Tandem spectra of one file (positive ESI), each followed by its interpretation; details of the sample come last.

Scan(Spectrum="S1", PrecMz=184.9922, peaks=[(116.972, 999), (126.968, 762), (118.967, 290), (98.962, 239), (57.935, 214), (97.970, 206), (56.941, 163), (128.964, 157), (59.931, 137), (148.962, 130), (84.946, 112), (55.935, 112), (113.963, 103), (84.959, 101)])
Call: Reads as inorganic or metal-containing ion. Confidence 0.80. It comes off at 734 s.

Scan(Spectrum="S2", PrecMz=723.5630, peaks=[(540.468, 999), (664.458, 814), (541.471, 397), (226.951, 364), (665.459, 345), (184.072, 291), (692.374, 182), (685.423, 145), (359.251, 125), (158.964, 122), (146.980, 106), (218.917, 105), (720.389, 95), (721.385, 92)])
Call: Tentatively the lipid PC 30:0 (C38H76NO8P, [M+NH4]+). It comes off at 728 s.

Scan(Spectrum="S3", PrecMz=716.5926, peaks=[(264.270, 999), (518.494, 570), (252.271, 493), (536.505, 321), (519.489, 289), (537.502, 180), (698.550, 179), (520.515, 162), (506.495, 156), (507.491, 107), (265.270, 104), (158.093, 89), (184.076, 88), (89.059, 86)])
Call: Best ion formula, uncertain: C41H83NO6P+. Confidence 0.51. It comes off at 579 s.
Fragment ions: 184.076: C12H10NO+; 252.271: C17H34N+; 264.270: C18H34N+; 506.495: C33H64NO2+; 518.494: C34H64NO2+ (loss of C7H19O4P); 536.505: C34H66NO3+ (loss of C7H17O3P); 537.502: C38H65O+ (loss of C3H18NO5P)

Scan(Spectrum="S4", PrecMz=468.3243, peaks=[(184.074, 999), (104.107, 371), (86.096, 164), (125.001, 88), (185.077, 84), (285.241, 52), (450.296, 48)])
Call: Best ion formula, uncertain: C23H51NO4PS+. Class: Organonitrogen compounds. Confidence 0.74. It comes off at 351 s.
Possible structures (probability): CCCCCCCCCCCCCCCCSCCOP(=O)([O-])OCC[N+](C)(C)C as [M+H]+, p=0.18; CCCCCCCCCCCCCCCSCCCOP(=O)(O)OCC[N+](C)(C)C as [M+H]+, p=0.06; not listed, p=0.76
Fragment ions: 86.096: C5H12N+; 104.107: C5H14NO+; 125.001: C2H6O4P+

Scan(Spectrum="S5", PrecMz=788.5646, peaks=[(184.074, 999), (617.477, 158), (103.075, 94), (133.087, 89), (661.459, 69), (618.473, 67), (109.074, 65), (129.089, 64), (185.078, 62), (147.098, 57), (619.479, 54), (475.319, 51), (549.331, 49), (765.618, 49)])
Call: Best ion formula, uncertain: C44H80NNaO7P+. This ion alone may not settle the call. Confidence 0.71. It comes off at 547 s.
Fragment ions: 103.075: C5H11O2+

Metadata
Source: Homo sapiens
Instrument: maXis
Sample: material: blood serum; clinical group: inflammatory bowel disease
Title: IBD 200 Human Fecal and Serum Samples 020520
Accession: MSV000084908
